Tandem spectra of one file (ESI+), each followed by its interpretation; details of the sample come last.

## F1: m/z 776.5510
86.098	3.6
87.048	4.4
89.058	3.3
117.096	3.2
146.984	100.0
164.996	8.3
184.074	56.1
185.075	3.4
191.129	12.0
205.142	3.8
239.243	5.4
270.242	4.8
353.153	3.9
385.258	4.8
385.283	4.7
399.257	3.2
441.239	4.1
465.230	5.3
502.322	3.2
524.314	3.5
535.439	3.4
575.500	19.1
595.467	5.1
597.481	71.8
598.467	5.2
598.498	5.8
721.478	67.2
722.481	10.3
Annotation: Ion formula probably C45H79NO7P+. Eluted at 547 s.
Peak formulas, by exact mass: m/z 146.984 C4H4O4P+ | m/z 191.129 C9H19O4+ | m/z 270.242 C16H32NO2+ | m/z 441.239 C23H38O6P+

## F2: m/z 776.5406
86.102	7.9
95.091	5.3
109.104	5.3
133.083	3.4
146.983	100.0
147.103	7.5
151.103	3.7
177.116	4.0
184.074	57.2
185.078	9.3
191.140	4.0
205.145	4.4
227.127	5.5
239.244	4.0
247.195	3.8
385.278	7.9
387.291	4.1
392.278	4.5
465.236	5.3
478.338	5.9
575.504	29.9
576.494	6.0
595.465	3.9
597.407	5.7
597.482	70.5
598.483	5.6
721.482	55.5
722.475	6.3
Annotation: Ion formula probably C41H79NO10P+. This spectrum alone may not be enough to confirm it. Eluted at 549 s.
Ranked candidates for C41H78NO10P [M+H]+: CCCCCCCCCC=CCCCCCCCC(=O)NC(COP(=O)(O)OCC(O)COC(=O)CCCCCCCCCCCCCCC)C(=O)O 0.29 | something else 0.71
Peak formulas, by exact mass: m/z 146.983 C4H4O4P+ | m/z 147.103 C7H15O3+ | m/z 205.145 C10H21O4+ | m/z 227.127 C12H19O4+ | m/z 387.291 C25H39O3+ | m/z 392.278 C23H38NO4+ | m/z 575.504 C37H67O4+

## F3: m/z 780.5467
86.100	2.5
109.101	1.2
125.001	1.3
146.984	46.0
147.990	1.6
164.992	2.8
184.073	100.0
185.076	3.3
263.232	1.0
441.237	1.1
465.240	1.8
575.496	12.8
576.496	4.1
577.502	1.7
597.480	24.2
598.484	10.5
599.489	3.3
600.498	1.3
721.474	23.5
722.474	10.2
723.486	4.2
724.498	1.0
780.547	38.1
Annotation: Ion formula probably C42H80NNaO8P+. Class: Glycerophospholipids. Eluted at 555 s.
Peak formulas, by exact mass: m/z 146.984 C4H4O4P+ | m/z 721.474 C39H71NaO8P+ | m/z 780.547 C42H80NNaO8P+ precursor

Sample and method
Source: Mus musculus
Instrument: maXis 4G
Preparation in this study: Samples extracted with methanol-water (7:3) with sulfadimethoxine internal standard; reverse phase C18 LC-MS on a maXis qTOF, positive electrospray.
Treatment: glycocholic acid gavage
Material: esophagus
Extract: methanol-water (7:3)
Project: Bile acids gavage experiment
Tags: bile acids, mice
Accession: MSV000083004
